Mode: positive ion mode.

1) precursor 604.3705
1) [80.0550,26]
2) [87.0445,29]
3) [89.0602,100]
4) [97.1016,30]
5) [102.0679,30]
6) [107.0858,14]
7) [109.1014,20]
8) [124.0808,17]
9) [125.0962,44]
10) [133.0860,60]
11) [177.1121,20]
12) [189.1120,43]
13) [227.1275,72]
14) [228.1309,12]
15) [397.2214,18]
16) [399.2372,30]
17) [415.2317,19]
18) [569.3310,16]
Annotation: Best ion formula, uncertain: C30H54NO11+. Retention 5.1 min.

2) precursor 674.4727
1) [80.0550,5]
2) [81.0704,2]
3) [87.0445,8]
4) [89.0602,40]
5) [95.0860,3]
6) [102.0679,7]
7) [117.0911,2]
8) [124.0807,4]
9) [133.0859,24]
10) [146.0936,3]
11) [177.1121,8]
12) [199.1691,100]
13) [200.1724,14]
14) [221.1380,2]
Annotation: Fragments: 199.1691 C12H23O2+, 177.1121 C8H17O4+, 89.0602 C4H9O2+, 87.0445 C4H7O2+. [M+NH4]+ of C32H64O13, probably CCCCCCCCCC(=O)OCCOCCOCCOCCOCCOCCOCCOCCOCCOCCOCCO. Retention 5.1 min.
Chance of each structure for C32H64O13 [M+NH4]+: CCCCCCCCCC(=O)OCCOCCOCCOCCOCCOCCOCCOCCOCCOCCOCCO 73%; none of these 27%

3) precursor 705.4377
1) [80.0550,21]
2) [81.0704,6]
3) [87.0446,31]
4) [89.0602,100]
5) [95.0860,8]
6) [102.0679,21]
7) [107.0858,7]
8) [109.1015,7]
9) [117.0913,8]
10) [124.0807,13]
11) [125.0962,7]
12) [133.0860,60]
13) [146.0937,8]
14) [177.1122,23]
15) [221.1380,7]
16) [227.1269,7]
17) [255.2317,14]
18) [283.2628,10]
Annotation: Small ions: 117.0913 C6H13O2+, 107.0858 C8H11+, 95.0860 C7H11+, 89.0602 C4H9O2+, 87.0446 C4H7O2+. No confident formula. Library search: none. Retention 5.2 min.

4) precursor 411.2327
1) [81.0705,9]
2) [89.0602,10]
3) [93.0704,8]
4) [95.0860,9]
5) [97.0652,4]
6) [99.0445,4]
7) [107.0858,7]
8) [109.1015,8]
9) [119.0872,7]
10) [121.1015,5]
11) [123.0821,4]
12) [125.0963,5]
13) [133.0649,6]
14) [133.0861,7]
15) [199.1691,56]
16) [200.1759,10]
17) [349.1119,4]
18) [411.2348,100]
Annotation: Best ion formula, uncertain: C20H36NaO7+. Retention 5.1 min.

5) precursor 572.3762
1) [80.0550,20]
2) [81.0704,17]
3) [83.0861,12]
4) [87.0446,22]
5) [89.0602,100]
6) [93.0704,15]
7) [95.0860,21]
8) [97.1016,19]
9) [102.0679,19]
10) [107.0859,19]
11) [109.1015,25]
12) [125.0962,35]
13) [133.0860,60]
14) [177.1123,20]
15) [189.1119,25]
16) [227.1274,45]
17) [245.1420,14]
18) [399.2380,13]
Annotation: Small ions: 109.1015 C8H13+, 107.0859 C8H11+, 95.0860 C7H11+, 89.0602 C4H9O2+, 87.0446 C4H7O2+. Ranked ion formulas (unconfirmed): C30H54NO9+ (score 0.17, explains 92%). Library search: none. Retention 5.2 min.

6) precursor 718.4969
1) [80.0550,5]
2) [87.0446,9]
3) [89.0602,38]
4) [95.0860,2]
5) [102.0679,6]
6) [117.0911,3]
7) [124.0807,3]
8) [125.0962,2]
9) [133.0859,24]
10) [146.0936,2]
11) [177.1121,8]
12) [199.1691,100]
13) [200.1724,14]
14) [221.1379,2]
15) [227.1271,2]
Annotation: [M+NH4]+ of C34H68O14; best candidate, uncertain: CCCCCCCCCC(=O)OCCOCCOCCOCCOCCOCCOCCOCCOCCOCCOCCOCCO. A better scan would help confirm this. Retention 5.1 min.
Chance of each structure for C34H68O14 [M+NH4]+: CCCCCCCCCC(=O)OCCOCCOCCOCCOCCOCCOCCOCCOCCOCCOCCOCCO 51%; none of these 49%

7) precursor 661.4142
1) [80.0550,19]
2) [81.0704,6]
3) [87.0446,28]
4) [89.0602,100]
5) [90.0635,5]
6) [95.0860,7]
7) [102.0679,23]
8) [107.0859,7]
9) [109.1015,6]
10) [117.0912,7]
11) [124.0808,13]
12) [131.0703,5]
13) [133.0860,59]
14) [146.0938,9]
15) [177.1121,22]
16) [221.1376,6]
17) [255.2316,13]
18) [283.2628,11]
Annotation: Small ions: 109.1015 C8H13+, 107.0859 C8H11+, 95.0860 C7H11+, 89.0602 C4H9O2+, 87.0446 C4H7O2+. Ranked ion formulas (unconfirmed): C34H61O12+ (score 0.36, explains 86%). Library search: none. Retention 5.2 min.

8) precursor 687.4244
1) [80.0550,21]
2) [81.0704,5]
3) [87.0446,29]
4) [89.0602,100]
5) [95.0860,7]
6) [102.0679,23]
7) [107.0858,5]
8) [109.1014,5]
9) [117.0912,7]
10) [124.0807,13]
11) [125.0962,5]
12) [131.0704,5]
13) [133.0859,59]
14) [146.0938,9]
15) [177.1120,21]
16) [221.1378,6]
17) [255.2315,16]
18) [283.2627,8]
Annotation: Small ions: 107.0858 C8H11+, 95.0860 C7H11+, 89.0602 C4H9O2+, 87.0446 C4H7O2+, 81.0704 C6H9+. No confident formula. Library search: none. Retention 5.2 min.

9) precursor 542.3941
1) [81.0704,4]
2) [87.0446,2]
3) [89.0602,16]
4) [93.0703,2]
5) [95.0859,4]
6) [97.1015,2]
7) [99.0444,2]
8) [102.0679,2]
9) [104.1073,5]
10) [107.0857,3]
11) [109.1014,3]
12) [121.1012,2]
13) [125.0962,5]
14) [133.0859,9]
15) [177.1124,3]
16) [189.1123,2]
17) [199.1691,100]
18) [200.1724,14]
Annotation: Fragment formulas: 199.1691 C12H23O2+, 125.0962 C8H13O+, 89.0602 C4H9O2+. [M+NH4]+ of C26H52O10; best candidate, uncertain: CCCCCCCCCC(=O)OCCOCCOCCOCCOCCOCCOCCOCCO. Retention 5.1 min.
Chance of each structure for C26H52O10 [M+NH4]+: CCCCCCCCCC(=O)OCCOCCOCCOCCOCCOCCOCCOCCO 69%; none of these 31%

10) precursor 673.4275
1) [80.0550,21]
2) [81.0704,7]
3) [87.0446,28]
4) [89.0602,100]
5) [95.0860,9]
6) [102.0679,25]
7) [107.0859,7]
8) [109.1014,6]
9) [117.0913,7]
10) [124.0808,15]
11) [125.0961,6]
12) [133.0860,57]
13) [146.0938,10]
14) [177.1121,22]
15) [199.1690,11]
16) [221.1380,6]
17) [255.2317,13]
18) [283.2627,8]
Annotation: Small ions: 107.0859 C8H11+, 95.0860 C7H11+, 89.0602 C4H9O2+, 87.0446 C4H7O2+, 81.0704 C6H9+. Ranked ion formulas (unconfirmed): C39H61O9+ (score 0.11, explains 89%). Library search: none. Retention 5.2 min.

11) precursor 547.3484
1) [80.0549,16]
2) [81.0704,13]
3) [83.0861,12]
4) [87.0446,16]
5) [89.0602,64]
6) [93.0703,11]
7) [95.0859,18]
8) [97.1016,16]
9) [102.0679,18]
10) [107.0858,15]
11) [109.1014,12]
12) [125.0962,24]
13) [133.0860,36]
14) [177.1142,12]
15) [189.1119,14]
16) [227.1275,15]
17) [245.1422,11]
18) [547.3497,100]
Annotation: Small ions: 107.0858 C8H11+, 97.1016 C7H13+, 95.0859 C7H11+, 89.0602 C4H9O2+, 87.0446 C4H7O2+. Ranked ion formulas (unconfirmed): C28H51O10+ (score 0.60, explains 87%). Top candidate: [M+H]+ of C28H50O10. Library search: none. Retention 5.1 min.

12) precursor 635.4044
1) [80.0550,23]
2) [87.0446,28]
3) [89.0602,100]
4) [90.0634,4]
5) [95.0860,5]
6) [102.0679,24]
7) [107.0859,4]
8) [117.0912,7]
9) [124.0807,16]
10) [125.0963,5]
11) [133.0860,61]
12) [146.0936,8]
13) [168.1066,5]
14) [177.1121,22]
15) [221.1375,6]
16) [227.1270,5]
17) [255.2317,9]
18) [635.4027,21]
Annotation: Small ions: 95.0860 C7H11+, 89.0602 C4H9O2+, 87.0446 C4H7O2+. No confident formula. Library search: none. Retention 5.1 min.

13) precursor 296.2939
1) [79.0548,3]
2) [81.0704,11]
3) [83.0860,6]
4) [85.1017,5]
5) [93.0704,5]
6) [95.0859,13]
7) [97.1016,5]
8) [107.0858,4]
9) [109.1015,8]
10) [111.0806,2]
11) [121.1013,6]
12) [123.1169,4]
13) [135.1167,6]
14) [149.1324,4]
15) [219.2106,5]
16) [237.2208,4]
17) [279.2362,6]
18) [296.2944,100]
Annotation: Mass differences fit C3H9N to 237.2208. Best ion formula, uncertain: C19H38NO+. A better scan would help confirm this. Retention 5.2 min.

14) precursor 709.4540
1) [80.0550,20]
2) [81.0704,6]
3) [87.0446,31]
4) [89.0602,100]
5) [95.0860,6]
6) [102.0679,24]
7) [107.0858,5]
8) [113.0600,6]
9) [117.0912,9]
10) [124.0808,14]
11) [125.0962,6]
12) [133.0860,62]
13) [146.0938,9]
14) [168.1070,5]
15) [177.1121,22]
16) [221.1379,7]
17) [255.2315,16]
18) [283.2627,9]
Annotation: Small ions: 107.0858 C8H11+, 95.0860 C7H11+, 89.0602 C4H9O2+, 87.0446 C4H7O2+, 81.0704 C6H9+. No confident formula. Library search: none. Retention 5.2 min.

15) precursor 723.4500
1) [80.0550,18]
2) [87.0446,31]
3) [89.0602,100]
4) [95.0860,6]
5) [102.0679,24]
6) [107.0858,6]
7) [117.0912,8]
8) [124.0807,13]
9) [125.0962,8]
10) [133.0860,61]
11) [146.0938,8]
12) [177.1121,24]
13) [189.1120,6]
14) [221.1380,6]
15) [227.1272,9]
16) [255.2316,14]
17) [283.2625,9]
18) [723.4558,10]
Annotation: Small ions: 107.0858 C8H11+, 95.0860 C7H11+, 89.0602 C4H9O2+, 87.0446 C4H7O2+. Ranked ion formulas (unconfirmed): C36H67O14+ (score 0.20, explains 90%). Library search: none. Retention 5.2 min.

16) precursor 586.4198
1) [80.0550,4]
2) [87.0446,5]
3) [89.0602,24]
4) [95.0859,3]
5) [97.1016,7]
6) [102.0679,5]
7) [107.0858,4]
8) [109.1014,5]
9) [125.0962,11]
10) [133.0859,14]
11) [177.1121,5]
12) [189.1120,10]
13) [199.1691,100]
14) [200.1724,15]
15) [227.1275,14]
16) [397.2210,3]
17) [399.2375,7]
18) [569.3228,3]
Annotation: Fragments: 227.1275 C12H19O4+, 199.1691 C12H23O2+, 189.1120 C9H17O4+, 125.0962 C8H13O+, 97.1016 C7H13+, 89.0602 C4H9O2+. [M+NH4]+ of C28H56O11, probably CCCCCCCCCC(=O)OCCOCCOCCOCCOCCOCCOCCOCCOCCO. Retention 5.1 min.
Chance of each structure for C28H56O11 [M+NH4]+: CCCCCCCCCC(=O)OCCOCCOCCOCCOCCOCCOCCOCCOCCO 74%; none of these 26%

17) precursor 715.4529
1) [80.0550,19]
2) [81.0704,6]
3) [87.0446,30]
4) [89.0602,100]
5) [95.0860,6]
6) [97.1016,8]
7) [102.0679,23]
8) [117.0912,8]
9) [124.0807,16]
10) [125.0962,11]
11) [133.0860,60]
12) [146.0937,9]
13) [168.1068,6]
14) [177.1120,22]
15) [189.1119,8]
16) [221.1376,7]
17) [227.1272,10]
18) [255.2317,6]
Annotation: Small ions: 97.1016 C7H13+, 95.0860 C7H11+, 89.0602 C4H9O2+, 87.0446 C4H7O2+, 81.0704 C6H9+. Ranked ion formulas (unconfirmed): C38H68O10P+ (score 0.42, explains 89%). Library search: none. Retention 5.1 min.

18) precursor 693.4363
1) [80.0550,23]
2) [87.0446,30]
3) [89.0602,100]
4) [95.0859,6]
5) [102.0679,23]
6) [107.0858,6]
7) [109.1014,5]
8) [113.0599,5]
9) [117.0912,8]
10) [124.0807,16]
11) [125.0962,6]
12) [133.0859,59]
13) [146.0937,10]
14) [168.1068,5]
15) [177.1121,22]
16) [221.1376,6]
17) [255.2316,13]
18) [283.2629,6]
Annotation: Small ions: 109.1014 C8H13+, 107.0858 C8H11+, 95.0859 C7H11+, 89.0602 C4H9O2+, 87.0446 C4H7O2+. No confident formula. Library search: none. Retention 5.1 min.

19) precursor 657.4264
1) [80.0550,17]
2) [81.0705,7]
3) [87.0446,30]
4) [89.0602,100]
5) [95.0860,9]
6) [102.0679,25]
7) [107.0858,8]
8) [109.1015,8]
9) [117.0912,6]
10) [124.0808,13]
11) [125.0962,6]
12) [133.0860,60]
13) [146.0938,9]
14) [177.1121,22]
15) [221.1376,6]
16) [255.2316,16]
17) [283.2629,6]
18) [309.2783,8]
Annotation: Small ions: 109.1015 C8H13+, 107.0858 C8H11+, 95.0860 C7H11+, 89.0602 C4H9O2+, 87.0446 C4H7O2+. No confident formula. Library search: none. Retention 5.2 min.

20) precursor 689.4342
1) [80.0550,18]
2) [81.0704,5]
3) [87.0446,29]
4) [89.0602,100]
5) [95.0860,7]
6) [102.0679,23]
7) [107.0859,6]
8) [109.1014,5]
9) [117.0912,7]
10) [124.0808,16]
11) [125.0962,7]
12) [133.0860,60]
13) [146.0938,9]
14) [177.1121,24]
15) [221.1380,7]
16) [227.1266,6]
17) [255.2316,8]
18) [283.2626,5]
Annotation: Small ions: 107.0859 C8H11+, 95.0860 C7H11+, 89.0602 C4H9O2+, 87.0446 C4H7O2+, 81.0704 C6H9+. No confident formula. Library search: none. Retention 5.1 min.

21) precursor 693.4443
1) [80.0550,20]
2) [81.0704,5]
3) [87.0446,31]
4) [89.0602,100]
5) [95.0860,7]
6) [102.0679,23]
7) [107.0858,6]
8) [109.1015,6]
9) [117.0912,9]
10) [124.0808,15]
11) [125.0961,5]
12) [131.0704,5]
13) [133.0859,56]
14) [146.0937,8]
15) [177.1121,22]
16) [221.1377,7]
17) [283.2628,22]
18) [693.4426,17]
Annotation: Small ions: 109.1015 C8H13+, 107.0858 C8H11+, 95.0860 C7H11+, 89.0602 C4H9O2+, 87.0446 C4H7O2+. No confident formula. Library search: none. Retention 5.2 min.

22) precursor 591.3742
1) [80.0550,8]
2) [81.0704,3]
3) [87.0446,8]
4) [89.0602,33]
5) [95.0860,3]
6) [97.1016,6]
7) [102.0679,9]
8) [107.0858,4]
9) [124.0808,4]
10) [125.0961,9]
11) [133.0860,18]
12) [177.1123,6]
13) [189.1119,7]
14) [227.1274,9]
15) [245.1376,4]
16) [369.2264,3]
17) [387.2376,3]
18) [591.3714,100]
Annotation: [M+Na]+ of C28H56O11; best candidate, uncertain: CCCCCCCCCC(=O)OCCOCCOCCOCCOCCOCCOCCOCCOCCO. Another ion of the same compound would help confirm this. Retention 5.1 min.

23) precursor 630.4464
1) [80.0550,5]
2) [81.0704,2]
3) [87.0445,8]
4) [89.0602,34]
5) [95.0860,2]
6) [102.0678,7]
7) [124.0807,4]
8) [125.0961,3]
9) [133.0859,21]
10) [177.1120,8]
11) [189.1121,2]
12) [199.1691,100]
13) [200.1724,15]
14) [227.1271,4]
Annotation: Assigned ions: 199.1691 C12H23O2+, 177.1120 C8H17O4+, 89.0602 C4H9O2+, 87.0445 C4H7O2+. [M+NH4]+ of C30H60O12; best candidate, uncertain: CCCCCCCCCC(=O)OCCOCCOCCOCCOCCOCCOCCOCCOCCOCCO. Retention 5.1 min.
Chance of each structure for C30H60O12 [M+NH4]+: CCCCCCCCCC(=O)OCCOCCOCCOCCOCCOCCOCCOCCOCCOCCO 60%; none of these 40%

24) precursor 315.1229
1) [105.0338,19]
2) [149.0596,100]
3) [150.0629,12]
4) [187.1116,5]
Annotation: Main product ions: 187.1116 C13H15O+, 149.0596 C9H9O2+, 105.0338 C7H5O+. Likely Diethylene glycol dibenzoate, O=C(OCCOCCOC(=O)c1ccccc1)c1ccccc1 or a close isomer (C18H18O5, [M+H]+). Retention 5.2 min.
Chance of each structure for C18H18O5 [M+H]+: Diethylene glycol dibenzoate, O=C(OCCOCCOC(=O)c1ccccc1)c1ccccc1 42%; none of these 58%

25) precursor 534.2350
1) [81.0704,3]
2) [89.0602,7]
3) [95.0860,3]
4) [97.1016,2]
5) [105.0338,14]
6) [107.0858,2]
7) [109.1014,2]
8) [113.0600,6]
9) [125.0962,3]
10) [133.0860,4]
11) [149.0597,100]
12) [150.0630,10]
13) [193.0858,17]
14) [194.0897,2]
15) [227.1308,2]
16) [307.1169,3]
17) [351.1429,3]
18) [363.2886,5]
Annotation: Fragments: 193.0858 C11H13O3+, 149.0597 C9H9O2+, 105.0338 C7H5O+, 89.0602 C4H9O2+. Likely formula C27H32O10 ([M+NH4]+, ion C27H36NO10+). Likely class: Benzene and substituted derivatives. Retention 5.2 min.
Chance of each structure for C27H32O10 [M+NH4]+: O=C(CCCC(=O)OCCOCCOC(=O)c1ccccc1)OCCOCCOC(=O)c1ccccc1 (in silico) 17%; CC(CC(=O)OCCOCCOC(=O)c1ccccc1)C(=O)OCCOCCOC(=O)c1ccccc1 (in silico) 3%; none of these 80%

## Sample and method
Listed for the study as a whole: Homo sapiens, environmental samples
Mass spectrometer: Orbitrap (Q-Exactive)
Study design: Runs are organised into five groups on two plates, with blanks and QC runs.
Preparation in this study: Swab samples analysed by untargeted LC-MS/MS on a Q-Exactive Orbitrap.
Material: swab
MassIVE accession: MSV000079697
